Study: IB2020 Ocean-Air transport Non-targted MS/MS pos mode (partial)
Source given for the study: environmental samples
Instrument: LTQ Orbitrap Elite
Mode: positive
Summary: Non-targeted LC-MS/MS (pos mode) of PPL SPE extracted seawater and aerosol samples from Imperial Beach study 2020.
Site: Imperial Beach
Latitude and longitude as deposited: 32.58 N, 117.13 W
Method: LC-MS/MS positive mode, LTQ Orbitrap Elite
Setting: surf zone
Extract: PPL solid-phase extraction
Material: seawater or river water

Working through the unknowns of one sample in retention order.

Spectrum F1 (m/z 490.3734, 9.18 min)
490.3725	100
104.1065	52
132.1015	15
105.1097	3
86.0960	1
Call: Likely LDGCC 16:0, CCCCCCCCCCCCCCCC(=O)OCC(O)COC(OCC[N+](C)(C)C)C(=O)[O-] or a close isomer (C26H51NO7, [M+H]+).
Assigned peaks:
  104.1065: C5H14NO+
  132.1015: C6H14NO2+
  490.3725: C26H52NO7+ precursor
Structure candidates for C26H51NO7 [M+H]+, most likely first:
  LDGCC 16:0, CCCCCCCCCCCCCCCC(=O)OCC(O)COC(OCC[N+](C)(C)C)C(=O)[O-] (84%)
  other (16%)

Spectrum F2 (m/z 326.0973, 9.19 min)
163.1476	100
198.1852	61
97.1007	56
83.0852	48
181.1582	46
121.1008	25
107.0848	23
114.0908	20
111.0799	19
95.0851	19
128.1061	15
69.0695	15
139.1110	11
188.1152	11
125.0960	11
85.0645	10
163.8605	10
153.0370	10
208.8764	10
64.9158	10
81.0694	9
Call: By mass alone: 139.1110 C9H15O+, 128.1061 C7H14NO+, 125.0960 C8H13O+, 121.1008 C9H13+, 114.0908 C6H12NO+, 111.0799 C7H11O+, 107.0848 C8H11+, 97.1007 C7H13+, 95.0851 C7H11+, 85.0645 C5H9O+, 83.0852 C6H11+, 81.0694 C6H9+, 69.0695 C5H9+. No confident formula. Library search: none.

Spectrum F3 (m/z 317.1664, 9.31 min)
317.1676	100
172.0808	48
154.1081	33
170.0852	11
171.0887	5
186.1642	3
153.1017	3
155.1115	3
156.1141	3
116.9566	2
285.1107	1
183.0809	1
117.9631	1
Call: By mass alone: 154.1081 C6H12N5+, 153.1017 C8H13N2O+. No confident formula. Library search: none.

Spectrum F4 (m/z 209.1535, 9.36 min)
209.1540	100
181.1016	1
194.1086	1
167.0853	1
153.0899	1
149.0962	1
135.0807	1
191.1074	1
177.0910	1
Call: Tentative composition C13H21O2+.

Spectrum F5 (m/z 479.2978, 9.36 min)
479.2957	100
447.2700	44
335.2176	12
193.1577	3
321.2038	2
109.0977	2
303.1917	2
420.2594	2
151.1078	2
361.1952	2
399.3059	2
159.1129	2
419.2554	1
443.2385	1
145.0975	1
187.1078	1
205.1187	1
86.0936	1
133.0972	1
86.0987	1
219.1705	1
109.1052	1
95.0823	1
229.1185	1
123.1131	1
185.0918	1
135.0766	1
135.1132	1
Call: Likely formula C25H44O7 ([M+Na]+, ion C25H44NaO7+).
Assigned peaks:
  193.1577: C13H21O+
  303.1917: C17H28NaO3+ (C8H16O4 lost)
  321.2038: C19H29O4+ (C6H15NaO3 lost)
  335.2176: C18H32NaO4+ (C7H12O3 lost)
  447.2700: C24H40NaO6+ (CH4O lost)
  479.2957: C25H44NaO7+ precursor

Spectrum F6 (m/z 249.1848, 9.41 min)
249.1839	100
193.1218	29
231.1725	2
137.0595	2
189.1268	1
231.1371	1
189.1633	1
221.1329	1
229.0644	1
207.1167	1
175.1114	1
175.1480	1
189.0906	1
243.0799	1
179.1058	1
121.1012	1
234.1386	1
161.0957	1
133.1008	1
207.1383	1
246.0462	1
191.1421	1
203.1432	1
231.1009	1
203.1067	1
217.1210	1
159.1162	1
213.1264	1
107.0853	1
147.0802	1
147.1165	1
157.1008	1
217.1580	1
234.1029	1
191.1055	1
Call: Ion formula C16H25O2+; adduct and structure open. A better scan would help confirm this.
Assigned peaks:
  137.0595: C8H9O2+ (C8H16 lost)
  189.1268: C13H17O+ (C3H8O lost)
  189.1633: C14H21+ (C2H4O2 lost)
  193.1218: C12H17O2+ (C4H8 lost)
  231.1725: C16H23O+ (H2O lost)
  249.1839: C16H25O2+ precursor

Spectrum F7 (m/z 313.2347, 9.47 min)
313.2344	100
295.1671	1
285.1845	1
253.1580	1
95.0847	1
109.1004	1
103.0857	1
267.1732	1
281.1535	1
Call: Ion formula C16H34NaO4+; adduct and structure open. This ion alone may not settle the call.

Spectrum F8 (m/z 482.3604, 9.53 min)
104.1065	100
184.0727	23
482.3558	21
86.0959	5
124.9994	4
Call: Likely the lipid LPC O-16:0 (C24H52NO6P, [M+H]+).
Assigned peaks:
  86.0959: C5H12N+
  104.1065: C5H14NO+
  184.0727: C5H15NO4P+
  482.3558: C24H53NO6P+ precursor

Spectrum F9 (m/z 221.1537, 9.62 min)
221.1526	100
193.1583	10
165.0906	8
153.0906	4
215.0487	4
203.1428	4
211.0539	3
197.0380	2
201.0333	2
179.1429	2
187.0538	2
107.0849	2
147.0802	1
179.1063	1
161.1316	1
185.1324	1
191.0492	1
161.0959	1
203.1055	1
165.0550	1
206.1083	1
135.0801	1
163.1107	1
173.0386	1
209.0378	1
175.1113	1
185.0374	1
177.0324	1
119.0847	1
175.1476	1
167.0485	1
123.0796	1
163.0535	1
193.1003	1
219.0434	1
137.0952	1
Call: Likely formula C14H20O2 ([M+H]+, ion C14H21O2+).
Assigned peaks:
  107.0849: C8H11+ (C6H10O2 lost)
  119.0847: C9H11+ (C5H10O2 lost)
  123.0796: C8H11O+ (C6H10O lost)
  135.0801: C9H11O+ (C5H10O lost)
  137.0952: C9H13O+ (C5H8O lost)
  147.0802: C10H11O+ (C4H10O lost)
  153.0906: C9H13O2+ (C5H8 lost)
  161.0959: C11H13O+ (C3H8O lost)
  161.1316: C12H17+ (C2H4O2 lost)
  163.1107: C11H15O+ (C3H6O lost)
  165.0906: C10H13O2+ (C4H8 lost)
  175.1113: C12H15O+ (C2H6O lost)
  175.1476: C13H19+ (CH2O2 lost)
  179.1063: C11H15O2+ (C3H6 lost)
  179.1429: C12H19O+ (C2H2O lost)
  185.1324: C14H17+ (2 H2O lost)
  193.1583: C13H21O+ (CO lost)
  203.1428: C14H19O+ (H2O lost)
  221.1526: C14H21O2+ precursor

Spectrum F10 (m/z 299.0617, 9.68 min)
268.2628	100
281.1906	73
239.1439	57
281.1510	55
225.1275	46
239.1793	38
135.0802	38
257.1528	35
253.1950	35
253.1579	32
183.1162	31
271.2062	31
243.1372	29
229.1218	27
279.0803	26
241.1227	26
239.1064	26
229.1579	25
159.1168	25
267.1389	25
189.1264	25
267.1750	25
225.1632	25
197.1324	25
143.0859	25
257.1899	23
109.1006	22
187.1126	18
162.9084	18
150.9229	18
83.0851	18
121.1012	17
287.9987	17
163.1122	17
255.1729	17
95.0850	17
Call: By mass alone: 135.0802 C9H11O+, 95.0850 C7H11+, 83.0851 C6H11+. No confident formula. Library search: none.

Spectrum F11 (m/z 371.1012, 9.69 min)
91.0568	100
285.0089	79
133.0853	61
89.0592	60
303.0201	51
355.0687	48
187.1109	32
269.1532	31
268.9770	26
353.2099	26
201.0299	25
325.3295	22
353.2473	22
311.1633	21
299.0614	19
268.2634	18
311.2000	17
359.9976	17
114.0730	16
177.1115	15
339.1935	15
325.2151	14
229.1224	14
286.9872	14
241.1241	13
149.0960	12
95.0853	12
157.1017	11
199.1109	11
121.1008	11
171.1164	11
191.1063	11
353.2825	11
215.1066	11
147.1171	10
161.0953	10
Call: By mass alone: 149.0960 C10H13O+, 133.0853 C6H13O3+, 121.1008 C9H13+, 95.0853 C7H11+, 89.0592 C4H9O2+. Possible markers: 133.0853 (polyethylene glycol unit), 89.0592 (polyethylene glycol unit). No confident formula. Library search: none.

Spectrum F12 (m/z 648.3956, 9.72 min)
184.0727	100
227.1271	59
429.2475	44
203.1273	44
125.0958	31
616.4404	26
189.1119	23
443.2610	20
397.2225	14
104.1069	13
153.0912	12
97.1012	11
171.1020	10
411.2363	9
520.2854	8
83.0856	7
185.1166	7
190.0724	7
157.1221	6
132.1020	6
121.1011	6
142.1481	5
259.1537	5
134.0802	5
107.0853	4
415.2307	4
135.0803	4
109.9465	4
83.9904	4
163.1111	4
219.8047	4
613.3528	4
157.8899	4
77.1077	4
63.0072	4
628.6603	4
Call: By mass alone: 157.1221 C9H17O2+, 125.0958 C8H13O+, 121.1011 C9H13+, 104.1069 C5H14NO+, 97.1012 C7H13+, 83.0856 C6H11+. No confident formula. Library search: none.

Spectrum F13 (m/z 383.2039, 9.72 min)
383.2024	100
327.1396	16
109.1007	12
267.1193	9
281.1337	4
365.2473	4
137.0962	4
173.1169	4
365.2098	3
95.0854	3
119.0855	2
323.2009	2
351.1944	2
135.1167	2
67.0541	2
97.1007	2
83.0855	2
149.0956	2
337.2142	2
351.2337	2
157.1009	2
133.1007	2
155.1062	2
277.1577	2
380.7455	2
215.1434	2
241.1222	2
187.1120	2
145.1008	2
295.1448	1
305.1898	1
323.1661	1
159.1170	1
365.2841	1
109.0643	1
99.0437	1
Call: Tentatively Tributyl citrate, CCCCOC(=O)CC(O)(CC(=O)OCCCC)C(=O)OCCCC (C18H32O7, [M+Na]+). Class: Carboxylic acids and derivatives.
Assigned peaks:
  67.0541: C5H7+
  83.0855: C6H11+
  95.0854: C7H11+
  97.1007: C7H13+
  99.0437: C5H7O2+
  109.0643: C7H9O+
  109.1007: C8H13+
  119.0855: C9H11+
  133.1007: C10H13+
  135.1167: C10H15+
  137.0962: C9H13O+
  145.1008: C11H13+
  149.0956: C10H13O+
  155.1062: C9H15O2+
  157.1009: C12H13+
  159.1170: C12H15+
  173.1169: C9H17O3+
  241.1222: C16H17O2+ (C2H15NaO5 lost)
  267.1193: C12H20NaO5+ (C6H12O2 lost)
  327.1396: C14H24NaO7+ (C4H8 lost)
  383.2024: C18H32NaO7+ precursor
Structure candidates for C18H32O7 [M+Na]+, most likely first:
  Tributyl citrate, CCCCOC(=O)CC(O)(CC(=O)OCCCC)C(=O)OCCCC (61%)
  tris(2-methylpropyl) 2-hydroxypropane-1,2,3-tricarboxylate, CC(C)COC(=O)CC(O)(CC(=O)OCC(C)C)C(=O)OCC(C)C (3%)
  other (36%)

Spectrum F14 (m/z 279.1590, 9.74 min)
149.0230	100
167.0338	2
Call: Tentatively Dibutyl phthalate, CCCCOC(=O)c1ccccc1C(=O)OCCCC or a related isomer (C16H22O4, [M+H]+). Class: Benzene and substituted derivatives.
Assigned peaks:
  149.0230: C8H5O3+ (C8H18O lost)
Structure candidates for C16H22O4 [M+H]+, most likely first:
  Dibutyl phthalate, CCCCOC(=O)c1ccccc1C(=O)OCCCC (50%)
  Diisobutyl phthalate, CC(C)COC(=O)c1ccccc1C(=O)OCC(C)C (17%)
  other (33%)

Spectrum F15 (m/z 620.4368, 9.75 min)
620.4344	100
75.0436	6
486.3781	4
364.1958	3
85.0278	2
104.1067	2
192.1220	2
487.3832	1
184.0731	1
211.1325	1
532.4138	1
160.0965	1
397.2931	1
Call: Ion formula C32H62NO10+; adduct and structure open. A better scan would help confirm this.
Assigned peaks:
  75.0436: C3H7O2+
  85.0278: C4H5O2+
  160.0965: C7H14NO3+
  184.0731: C9H12O4+•
  192.1220: C8H18NO4+
  211.1325: C12H19O3+
  364.1958: C16H30NO8+
  397.2931: C23H41O5+
  486.3781: C27H52NO6+ (C5H10O4 lost)
  620.4344: C32H62NO10+ precursor
